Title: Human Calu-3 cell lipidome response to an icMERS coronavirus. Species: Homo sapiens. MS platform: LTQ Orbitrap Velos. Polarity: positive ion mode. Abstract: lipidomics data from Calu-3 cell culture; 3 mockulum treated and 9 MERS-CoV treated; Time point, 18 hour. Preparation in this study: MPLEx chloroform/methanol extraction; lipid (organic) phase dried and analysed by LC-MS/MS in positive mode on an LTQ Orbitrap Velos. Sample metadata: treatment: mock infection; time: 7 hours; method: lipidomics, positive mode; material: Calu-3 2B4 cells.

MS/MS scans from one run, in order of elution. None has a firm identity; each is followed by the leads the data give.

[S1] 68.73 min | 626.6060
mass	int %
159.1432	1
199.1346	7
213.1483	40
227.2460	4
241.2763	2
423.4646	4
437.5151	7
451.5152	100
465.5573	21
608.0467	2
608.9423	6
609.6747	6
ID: Ion formula probably C39H80NO4+. This scan alone may not settle the call.

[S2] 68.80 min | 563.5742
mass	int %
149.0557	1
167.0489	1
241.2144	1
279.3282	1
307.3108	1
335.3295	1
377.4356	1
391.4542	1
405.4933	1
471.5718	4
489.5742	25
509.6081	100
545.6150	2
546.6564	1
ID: Likely inorganic or metal-containing ion. This scan alone may not settle the call.

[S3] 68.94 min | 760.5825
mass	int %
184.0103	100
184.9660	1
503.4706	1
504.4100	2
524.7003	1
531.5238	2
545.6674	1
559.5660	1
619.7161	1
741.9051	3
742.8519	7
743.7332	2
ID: Ion formula C42H83NO8P+; adduct and structure open. This scan alone may not settle the call.

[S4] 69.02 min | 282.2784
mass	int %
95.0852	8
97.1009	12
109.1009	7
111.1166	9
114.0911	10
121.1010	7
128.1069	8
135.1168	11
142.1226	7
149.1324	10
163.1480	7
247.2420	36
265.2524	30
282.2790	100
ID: A weak lead: FA 18:1 amide, C18H35NO, [M+H]+.
Annotated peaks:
  95.0852: C7H11+
  97.1009: C7H13+
  109.1009: C8H13+
  111.1166: C8H15+
  114.0911: C6H12NO+
  121.1010: C9H13+
  128.1069: C7H14NO+
  135.1168: C10H15+
  142.1226: C8H16NO+
  149.1324: C11H17+
  247.2420: C18H31+ (loss of H2O + NH3)
  265.2524: C18H33O+ (loss of NH3)
  282.2790: C18H36NO+ (precursor)

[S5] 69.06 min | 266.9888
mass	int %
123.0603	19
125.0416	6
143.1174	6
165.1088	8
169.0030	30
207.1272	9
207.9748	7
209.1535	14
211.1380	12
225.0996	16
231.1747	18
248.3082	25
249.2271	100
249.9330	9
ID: Likely inorganic or metal-containing ion. This scan alone may not settle the call.

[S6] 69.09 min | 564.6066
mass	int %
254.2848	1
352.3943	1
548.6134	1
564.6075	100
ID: Ion formula C38H78NO+; adduct and structure open.
Annotated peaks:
  254.2848: C17H36N+
  352.3943: C24H50N+
  564.6075: C38H78NO+ (precursor)

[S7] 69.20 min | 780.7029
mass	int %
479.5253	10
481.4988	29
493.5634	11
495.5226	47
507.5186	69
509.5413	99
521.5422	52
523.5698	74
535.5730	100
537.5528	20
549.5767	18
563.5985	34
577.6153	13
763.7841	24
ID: Ion formula C48H94NO6+; adduct and structure open. This scan alone may not settle the call.

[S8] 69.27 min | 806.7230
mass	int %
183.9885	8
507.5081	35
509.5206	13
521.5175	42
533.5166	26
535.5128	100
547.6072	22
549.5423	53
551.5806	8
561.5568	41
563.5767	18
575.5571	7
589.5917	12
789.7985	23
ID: Ion formula probably C50H96NO6+. This scan alone may not settle the call.

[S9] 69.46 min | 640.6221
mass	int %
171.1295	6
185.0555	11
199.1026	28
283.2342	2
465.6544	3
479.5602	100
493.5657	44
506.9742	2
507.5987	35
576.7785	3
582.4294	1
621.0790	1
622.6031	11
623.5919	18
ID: Ion formula probably C40H82NO4+. This scan alone may not settle the call.

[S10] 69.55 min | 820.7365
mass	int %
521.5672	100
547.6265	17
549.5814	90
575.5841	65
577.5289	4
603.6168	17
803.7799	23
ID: Ion formula probably C51H98NO6+. This scan alone may not settle the call.
Annotated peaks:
  521.5672: C36H73O+

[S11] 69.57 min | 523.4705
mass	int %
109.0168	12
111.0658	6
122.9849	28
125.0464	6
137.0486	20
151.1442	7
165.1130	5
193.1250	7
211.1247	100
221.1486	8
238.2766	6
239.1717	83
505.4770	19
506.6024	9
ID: Ion formula C33H63O4+; adduct and structure open. This scan alone may not settle the call.

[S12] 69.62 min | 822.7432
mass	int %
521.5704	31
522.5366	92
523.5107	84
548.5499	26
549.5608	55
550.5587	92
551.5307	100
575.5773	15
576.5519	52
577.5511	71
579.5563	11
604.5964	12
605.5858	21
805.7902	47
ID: Ion formula probably C51H98NO6+. What was isolated is the M+2 isotope of that ion.

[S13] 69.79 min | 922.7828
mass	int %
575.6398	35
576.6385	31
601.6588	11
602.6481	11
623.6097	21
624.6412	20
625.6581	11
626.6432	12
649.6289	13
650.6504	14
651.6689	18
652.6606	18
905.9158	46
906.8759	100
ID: Ion formula probably C59H104NO6+.

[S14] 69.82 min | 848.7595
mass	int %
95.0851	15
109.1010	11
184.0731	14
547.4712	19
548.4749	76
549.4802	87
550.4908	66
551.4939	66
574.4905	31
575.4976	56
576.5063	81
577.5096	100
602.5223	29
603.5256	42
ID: Ion formula C53H100NO6+; adduct and structure open. What was isolated is the M+2 isotope of that ion.

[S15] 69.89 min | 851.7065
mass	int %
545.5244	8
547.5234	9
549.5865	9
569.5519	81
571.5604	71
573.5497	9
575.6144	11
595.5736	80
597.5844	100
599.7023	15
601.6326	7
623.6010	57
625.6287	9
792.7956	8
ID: Ion formula probably C53H96NaO6+. This scan alone may not settle the call.

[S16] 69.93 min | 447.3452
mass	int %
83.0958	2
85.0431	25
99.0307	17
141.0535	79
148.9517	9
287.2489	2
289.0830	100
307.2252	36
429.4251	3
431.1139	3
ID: Ion formula probably C28H47O4+. Much of the strong signal is not assigned to this ion.

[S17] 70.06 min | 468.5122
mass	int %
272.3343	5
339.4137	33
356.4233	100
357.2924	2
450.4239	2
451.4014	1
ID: Ion formula C31H66NO+; adduct and structure open. This scan alone may not settle the call.

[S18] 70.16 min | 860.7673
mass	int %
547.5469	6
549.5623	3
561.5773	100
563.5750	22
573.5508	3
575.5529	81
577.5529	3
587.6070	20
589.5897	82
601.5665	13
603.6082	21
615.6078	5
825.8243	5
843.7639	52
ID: Ion formula probably C54H102NO6+.

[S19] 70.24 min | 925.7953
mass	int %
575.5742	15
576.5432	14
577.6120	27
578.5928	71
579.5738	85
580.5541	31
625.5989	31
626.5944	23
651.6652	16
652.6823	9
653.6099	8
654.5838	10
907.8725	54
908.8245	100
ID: Ion formula probably C58H105N2O6+. This ion alone may not settle the call.

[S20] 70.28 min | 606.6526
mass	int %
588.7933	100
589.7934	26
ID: Likely inorganic or metal-containing ion. This scan alone may not settle the call.

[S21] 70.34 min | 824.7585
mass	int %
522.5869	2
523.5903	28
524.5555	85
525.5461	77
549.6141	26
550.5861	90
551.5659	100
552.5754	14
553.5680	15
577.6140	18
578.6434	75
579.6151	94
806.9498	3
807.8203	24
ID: Ion formula probably C51H100NO6+. What was isolated is the M+2 isotope of that ion.

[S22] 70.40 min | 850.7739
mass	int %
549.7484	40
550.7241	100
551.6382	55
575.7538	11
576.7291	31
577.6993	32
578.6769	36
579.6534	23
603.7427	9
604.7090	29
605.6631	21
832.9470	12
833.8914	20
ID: Ion formula probably C53H102NO6+. What was isolated is the M+2 isotope of that ion.

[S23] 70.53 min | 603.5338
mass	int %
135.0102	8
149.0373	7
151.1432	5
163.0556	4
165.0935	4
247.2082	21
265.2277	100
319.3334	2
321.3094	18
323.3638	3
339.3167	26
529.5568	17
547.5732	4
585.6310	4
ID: Ion formula probably C39H71O4+. Much of the strong signal is not assigned to this ion.

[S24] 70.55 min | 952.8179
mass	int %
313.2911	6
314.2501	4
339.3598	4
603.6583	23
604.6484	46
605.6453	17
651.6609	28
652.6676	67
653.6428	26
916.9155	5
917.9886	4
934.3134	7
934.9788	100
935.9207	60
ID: Ion formula probably C61H108NO6+. What was isolated is the M+2 isotope of that ion.

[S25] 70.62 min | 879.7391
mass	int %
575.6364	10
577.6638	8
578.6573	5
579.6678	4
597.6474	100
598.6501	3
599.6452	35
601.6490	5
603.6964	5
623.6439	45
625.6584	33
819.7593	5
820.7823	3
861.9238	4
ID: Ion formula probably C57H99O6+. This scan alone may not settle the call.

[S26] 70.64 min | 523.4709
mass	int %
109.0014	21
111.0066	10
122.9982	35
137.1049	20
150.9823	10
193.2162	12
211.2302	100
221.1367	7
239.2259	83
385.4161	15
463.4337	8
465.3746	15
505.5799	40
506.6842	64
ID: Ion formula C33H63O4+; adduct and structure open. This scan alone may not settle the call.

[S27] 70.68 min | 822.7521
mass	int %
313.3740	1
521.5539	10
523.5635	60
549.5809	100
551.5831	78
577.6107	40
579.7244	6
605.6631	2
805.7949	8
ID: Ion formula probably C51H100NO6+. This scan alone may not settle the call.

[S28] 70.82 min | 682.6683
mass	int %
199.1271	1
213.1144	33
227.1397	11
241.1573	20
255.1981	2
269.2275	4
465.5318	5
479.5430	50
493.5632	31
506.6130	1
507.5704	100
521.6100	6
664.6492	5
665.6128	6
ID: Ion formula probably C43H88NO4+.

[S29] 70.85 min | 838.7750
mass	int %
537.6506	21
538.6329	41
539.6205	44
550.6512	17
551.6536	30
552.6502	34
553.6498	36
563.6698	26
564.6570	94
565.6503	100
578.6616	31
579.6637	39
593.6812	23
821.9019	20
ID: Ion formula probably C52H102NO6+. What was isolated is the M+2 isotope of that ion.
